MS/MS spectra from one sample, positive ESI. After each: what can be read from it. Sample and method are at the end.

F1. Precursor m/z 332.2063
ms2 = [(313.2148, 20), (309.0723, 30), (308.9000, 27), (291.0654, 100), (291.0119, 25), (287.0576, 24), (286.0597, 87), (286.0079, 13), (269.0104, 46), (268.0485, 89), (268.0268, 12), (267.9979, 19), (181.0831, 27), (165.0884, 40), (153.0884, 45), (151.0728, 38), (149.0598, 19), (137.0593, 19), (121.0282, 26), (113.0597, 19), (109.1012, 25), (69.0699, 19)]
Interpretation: Tentative composition C16H30NO6+. A better scan would help confirm this. Much of the strong signal is not assigned to this ion. It comes off at 2.1 min.

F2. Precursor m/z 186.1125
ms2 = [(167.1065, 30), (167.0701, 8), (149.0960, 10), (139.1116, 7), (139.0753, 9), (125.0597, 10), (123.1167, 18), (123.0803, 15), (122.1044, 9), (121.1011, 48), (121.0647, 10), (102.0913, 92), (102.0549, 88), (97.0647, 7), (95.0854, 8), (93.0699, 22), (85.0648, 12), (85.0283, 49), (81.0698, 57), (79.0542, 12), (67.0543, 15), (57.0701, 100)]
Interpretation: Ion C9H16NO3+, likely [M+H]+ of C9H15NO3; structure open. It comes off at 2.0 min.
Peaks:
- 57.0701 C4H9+
- 67.0543 C5H7+
- 79.0542 C6H7+
- 81.0698 C6H9+
- 85.0283 C4H5O2+
- 85.0648 C5H9O+
- 93.0699 C7H9+ loss of C2H7NO3
- 95.0854 C7H11+ loss of C2H5NO3
- 97.0647 C6H9O+ loss of C3H7NO2
- 102.0549 C4H8NO2+ loss of C5H8O
- 102.0913 C5H12NO+ loss of C4H4O2
- 121.0647 C8H9O+ loss of CH7NO2
- 123.0803 C8H11O+ loss of CH5NO2
- 125.0597 C7H9O2+ loss of C2H7NO
- 139.0753 C8H11O2+ loss of CH5NO
Candidates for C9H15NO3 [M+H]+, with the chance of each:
- 0.07 CC(=O)CC(=O)NC(=O)CC(C)C (in silico)
- 0.06 2-methyl-N-(3-oxobutanoyl)butanamide, CCC(C)C(=O)NC(=O)CC(C)=O
- 0.04 N-(3-oxobutanoyl)pentanamide, CCCCC(=O)NC(=O)CC(C)=O
- 0.83 other

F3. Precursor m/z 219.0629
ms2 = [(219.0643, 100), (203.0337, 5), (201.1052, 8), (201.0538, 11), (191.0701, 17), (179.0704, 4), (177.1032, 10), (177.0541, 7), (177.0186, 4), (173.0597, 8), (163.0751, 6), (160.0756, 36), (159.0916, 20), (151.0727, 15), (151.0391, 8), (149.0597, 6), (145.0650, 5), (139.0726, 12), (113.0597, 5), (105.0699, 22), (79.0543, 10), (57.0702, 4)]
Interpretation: By mass alone: 113.0597 C6H9O2+, 105.0699 C8H9+, 79.0543 C6H7+, 57.0702 C4H9+. It comes off at 2.1 min.

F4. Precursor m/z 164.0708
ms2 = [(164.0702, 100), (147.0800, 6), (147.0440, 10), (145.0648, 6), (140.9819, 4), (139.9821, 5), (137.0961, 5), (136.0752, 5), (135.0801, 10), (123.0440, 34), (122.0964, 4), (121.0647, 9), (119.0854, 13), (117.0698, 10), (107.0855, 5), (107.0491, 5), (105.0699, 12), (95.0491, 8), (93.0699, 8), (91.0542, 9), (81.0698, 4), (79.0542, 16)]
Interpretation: Tentative composition C9H10NO2+. It comes off at 2.1 min.
Peaks:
- 79.0542 C6H7+ loss of C3H3NO2
- 81.0698 C6H9+ loss of C3HNO2
- 91.0542 C7H7+ loss of C2H3NO2
- 93.0699 C7H9+ loss of C2HNO2
- 95.0491 C6H7O+ loss of C3H3NO
- 105.0699 C8H9+ loss of CHNO2
- 107.0491 C7H7O+ loss of C2H3NO
- 121.0647 C8H9O+ loss of HNCO
- 123.0440 C7H7O2+ loss of C2H3N
- 136.0752 C8H10NO+ loss of CO
- 147.0440 C9H7O2+ loss of NH3
- 164.0702 C9H10NO2+ precursor

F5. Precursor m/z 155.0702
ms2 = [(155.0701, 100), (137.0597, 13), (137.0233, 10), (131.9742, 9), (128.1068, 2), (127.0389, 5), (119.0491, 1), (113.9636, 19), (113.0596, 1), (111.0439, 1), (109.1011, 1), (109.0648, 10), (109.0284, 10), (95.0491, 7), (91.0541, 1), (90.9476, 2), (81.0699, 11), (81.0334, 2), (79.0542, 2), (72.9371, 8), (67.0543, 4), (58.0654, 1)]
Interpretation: Ion C8H11O3+, likely [M+H]+ of C8H10O3; structure open. It comes off at 2.1 min.
Peaks:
- 67.0543 C5H7+ loss of C3H4O3
- 79.0542 C6H7+ loss of C2H4O3
- 81.0334 C5H5O+ loss of C3H6O2
- 81.0699 C6H9+ loss of C2H2O3
- 91.0541 C7H7+ loss of CH2O2 + H2O
- 95.0491 C6H7O+ loss of C2H4O2
- 109.0284 C6H5O2+ loss of C2H6O
- 109.0648 C7H9O+ loss of CH2O2
- 111.0439 C6H7O2+ loss of C2H4O
- 113.0596 C6H9O2+ loss of C2H2O
- 119.0491 C8H7O+ loss of 2 H2O
- 127.0389 C6H7O3+ loss of C2H4
- 137.0597 C8H9O2+ loss of H2O
- 155.0701 C8H11O3+ precursor

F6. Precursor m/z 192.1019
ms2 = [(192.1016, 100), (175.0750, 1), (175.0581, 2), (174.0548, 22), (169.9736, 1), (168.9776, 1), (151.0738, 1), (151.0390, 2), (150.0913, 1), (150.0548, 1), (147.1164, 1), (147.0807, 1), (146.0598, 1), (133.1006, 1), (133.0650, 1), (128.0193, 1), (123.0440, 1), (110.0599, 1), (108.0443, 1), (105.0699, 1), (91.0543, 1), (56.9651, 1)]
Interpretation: The ion is C11H14NO2+. A better scan would help confirm this. It comes off at 2.1 min.

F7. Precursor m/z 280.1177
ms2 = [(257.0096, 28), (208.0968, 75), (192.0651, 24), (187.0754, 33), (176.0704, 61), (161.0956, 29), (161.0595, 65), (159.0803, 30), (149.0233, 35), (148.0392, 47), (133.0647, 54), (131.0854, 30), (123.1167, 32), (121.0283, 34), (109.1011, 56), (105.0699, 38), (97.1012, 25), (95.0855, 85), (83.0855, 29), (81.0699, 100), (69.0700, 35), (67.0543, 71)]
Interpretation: Ion C14H18NO5+, likely [M+H]+ of C14H17NO5; structure open. It comes off at 2.0 min.
Peaks:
- 67.0543 C5H7+
- 69.0700 C5H9+
- 81.0699 C6H9+
- 83.0855 C6H11+
- 95.0855 C7H11+
- 97.1012 C7H13+
- 105.0699 C8H9+
- 109.1011 C8H13+
- 121.0283 C7H5O2+
- 123.1167 C9H15+
- 131.0854 C10H11+
- 133.0647 C9H9O+
- 148.0392 C8H6NO2+
- 149.0233 C8H5O3+
- 159.0803 C11H11O+
- 161.0595 C10H9O2+
- 161.0956 C11H13O+
- 176.0704 C10H10NO2+
- 187.0754 C12H11O2+ loss of C2H7NO3
- 192.0651 C10H10NO3+ loss of C4H8O2
- 208.0968 C11H14NO3+ loss of C3H4O2
Candidates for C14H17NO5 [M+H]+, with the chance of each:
- 0.43 C=C1C(O)C2(C(=O)N1OC)C(=CCC)C=CC(=O)C2O
- 0.07 CCC=C1C=CC(=O)C(O)C12C(=O)N(OC)C1(C)OC21
- 0.50 other

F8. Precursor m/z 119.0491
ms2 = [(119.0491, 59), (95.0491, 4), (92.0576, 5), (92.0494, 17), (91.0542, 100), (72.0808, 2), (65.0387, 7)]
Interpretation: The ion is C8H7O+. It comes off at 2.0 min.
Peaks:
- 65.0387 C5H5+ loss of C3H2O
- 91.0542 C7H7+ loss of CO
- 119.0491 C8H7O+ precursor
Candidates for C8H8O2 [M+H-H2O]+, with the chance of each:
- 0.30 Phenylacetic acid, O=C(O)Cc1ccccc1
- 0.70 other

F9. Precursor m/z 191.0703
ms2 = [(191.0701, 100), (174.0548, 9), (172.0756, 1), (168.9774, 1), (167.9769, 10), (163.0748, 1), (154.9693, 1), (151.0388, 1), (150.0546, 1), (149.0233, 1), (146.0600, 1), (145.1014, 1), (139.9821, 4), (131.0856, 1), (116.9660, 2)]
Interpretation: Tentative composition C11H11O3+. A better scan would help confirm this. It comes off at 2.0 min.

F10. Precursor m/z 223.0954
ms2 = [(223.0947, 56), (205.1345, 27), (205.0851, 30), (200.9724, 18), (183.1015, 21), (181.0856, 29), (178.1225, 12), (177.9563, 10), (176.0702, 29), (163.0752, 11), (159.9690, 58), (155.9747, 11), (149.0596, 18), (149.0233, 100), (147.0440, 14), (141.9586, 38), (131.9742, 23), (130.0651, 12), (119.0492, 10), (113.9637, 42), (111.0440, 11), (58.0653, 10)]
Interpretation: Neutral losses: H2O to 205.0851, C2H2O to 181.0856, C2H4O2 to 163.0752. By mass alone: 130.0651 C9H8N+, 111.0440 C6H7O2+, 58.0653 C3H8N+. It comes off at 2.0 min.

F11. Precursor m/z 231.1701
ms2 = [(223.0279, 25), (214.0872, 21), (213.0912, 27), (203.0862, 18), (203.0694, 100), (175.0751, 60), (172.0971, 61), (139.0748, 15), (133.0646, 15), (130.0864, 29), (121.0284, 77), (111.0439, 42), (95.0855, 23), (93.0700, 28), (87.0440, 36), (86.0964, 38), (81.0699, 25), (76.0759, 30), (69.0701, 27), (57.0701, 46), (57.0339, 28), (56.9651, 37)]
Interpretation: Tentative composition C11H23N2O3+. A better scan would help confirm this. It comes off at 2.0 min.
Peaks:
- 57.0339 C3H5O+
- 57.0701 C4H9+
- 69.0701 C5H9+
- 76.0759 C3H10NO+
- 81.0699 C6H9+
- 86.0964 C5H12N+
- 87.0440 C4H7O2+
- 93.0700 C7H9+
- 95.0855 C7H11+
- 111.0439 C6H7O2+
- 121.0284 C7H5O2+
- 130.0864 C6H12NO2+
- 139.0748 C8H11O2+ loss of C3H12N2O
- 172.0971 C8H14NO3+ loss of C3H9N

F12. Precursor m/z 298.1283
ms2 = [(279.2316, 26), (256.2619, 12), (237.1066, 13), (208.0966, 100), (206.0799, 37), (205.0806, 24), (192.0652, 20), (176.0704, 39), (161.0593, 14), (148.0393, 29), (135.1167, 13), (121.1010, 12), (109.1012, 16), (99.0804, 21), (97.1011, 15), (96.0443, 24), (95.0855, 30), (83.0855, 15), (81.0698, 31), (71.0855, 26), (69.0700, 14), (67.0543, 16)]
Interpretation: Tentative composition C14H20NO6+. It comes off at 2.1 min.
Peaks:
- 67.0543 C5H7+
- 69.0700 C5H9+
- 71.0855 C5H11+
- 81.0698 C6H9+
- 83.0855 C6H11+
- 95.0855 C7H11+
- 96.0443 C5H6NO+
- 97.1011 C7H13+
- 99.0804 C6H11O+
- 109.1012 C8H13+
- 121.1010 C9H13+
- 135.1167 C10H15+
- 148.0393 C8H6NO2+
- 161.0593 C10H9O2+
- 176.0704 C10H10NO2+
- 192.0652 C10H10NO3+
- 208.0966 C11H14NO3+ loss of C3H6O3

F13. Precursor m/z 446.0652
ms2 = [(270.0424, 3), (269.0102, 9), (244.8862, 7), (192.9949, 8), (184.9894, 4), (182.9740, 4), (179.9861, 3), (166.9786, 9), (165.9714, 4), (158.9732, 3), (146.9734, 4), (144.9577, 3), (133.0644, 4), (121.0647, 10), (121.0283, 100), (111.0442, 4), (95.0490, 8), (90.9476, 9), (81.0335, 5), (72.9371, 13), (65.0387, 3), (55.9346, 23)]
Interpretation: Formula candidates: C19H16N3O8S+ (score 0.39, explains 73%). By mass alone: 121.0647 C8H9O+, 95.0490 C6H7O+. It comes off at 2.1 min.

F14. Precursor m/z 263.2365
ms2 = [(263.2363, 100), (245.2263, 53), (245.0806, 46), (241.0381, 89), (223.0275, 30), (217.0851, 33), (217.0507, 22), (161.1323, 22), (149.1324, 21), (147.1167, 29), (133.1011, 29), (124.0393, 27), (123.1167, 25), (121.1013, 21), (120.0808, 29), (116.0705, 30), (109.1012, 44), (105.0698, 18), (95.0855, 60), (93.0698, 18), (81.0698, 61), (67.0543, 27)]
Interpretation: Neutral losses: H2O to 245.2263. By mass alone: 161.1323 C12H17+, 149.1324 C11H17+, 147.1167 C11H15+, 133.1011 C10H13+, 123.1167 C9H15+, 121.1013 C9H13+, 109.1012 C8H13+, 105.0698 C8H9+, 95.0855 C7H11+, 93.0698 C7H9+, 81.0698 C6H9+, 67.0543 C5H7+. It comes off at 2.2 min.

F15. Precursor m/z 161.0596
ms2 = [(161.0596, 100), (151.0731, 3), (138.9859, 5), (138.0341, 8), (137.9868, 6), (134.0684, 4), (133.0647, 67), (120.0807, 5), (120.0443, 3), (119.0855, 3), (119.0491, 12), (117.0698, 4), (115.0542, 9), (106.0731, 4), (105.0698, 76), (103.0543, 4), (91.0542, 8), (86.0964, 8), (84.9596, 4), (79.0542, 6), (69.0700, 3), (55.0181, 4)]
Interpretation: Neutral losses: CO to 133.0647, C2H2O to 119.0491, CH2O2 to 115.0542. By mass alone: 117.0698 C9H9+, 115.0542 C9H7+, 105.0698 C8H9+, 103.0543 C8H7+, 91.0542 C7H7+, 86.0964 C5H12N+, 79.0542 C6H7+, 55.0181 C3H3O+. It comes off at 2.1 min.

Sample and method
Organism: Alternaria
Mass spectrometer: Q Exactive
Preparation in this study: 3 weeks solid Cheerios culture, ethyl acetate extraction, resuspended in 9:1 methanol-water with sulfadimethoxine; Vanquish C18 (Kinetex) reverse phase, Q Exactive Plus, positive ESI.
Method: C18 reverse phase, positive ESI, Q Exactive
Extract: ethyl acetate
Time: 3 weeks
Material: fungal culture extract
Title: Chemical and Genetic Fungal Diversity
